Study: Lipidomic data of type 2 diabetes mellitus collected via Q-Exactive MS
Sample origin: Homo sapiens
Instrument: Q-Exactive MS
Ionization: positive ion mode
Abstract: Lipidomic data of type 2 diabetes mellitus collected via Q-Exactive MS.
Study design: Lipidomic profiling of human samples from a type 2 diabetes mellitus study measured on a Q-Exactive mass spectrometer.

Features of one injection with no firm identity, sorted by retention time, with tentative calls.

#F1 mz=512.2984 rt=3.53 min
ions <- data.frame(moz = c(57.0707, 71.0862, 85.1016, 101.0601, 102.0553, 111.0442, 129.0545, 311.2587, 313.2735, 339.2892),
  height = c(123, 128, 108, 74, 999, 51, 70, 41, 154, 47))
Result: By mass alone: 111.0442 C6H7O2+, 102.0553 C4H8NO2+, 101.0601 C5H9O2+, 85.1016 C6H13+, 71.0862 C5H11+. No formula scored well. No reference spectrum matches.

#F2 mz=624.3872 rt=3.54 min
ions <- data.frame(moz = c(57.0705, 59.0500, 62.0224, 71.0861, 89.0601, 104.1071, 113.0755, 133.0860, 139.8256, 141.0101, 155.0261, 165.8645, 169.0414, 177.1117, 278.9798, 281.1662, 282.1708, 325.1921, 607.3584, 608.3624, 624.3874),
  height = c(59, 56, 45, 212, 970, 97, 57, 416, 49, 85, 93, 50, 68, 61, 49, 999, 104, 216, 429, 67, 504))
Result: By mass alone: 133.0860 C6H13O3+, 104.1071 C5H14NO+, 89.0601 C4H9O2+, 71.0861 C5H11+, 57.0705 C4H9+. No formula scored well. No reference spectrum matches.

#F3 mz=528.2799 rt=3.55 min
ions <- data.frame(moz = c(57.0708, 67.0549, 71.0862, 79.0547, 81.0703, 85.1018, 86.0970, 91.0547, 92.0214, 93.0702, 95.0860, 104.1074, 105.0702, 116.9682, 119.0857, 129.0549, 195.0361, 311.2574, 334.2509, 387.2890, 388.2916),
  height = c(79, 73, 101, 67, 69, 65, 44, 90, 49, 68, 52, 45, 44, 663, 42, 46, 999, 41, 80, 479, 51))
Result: By mass alone: 95.0860 C7H11+, 93.0702 C7H9+, 91.0547 C7H7+, 85.1018 C6H13+, 81.0703 C6H9+, 79.0547 C6H7+, 71.0862 C5H11+, 67.0549 C5H7+. No formula scored well. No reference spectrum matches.
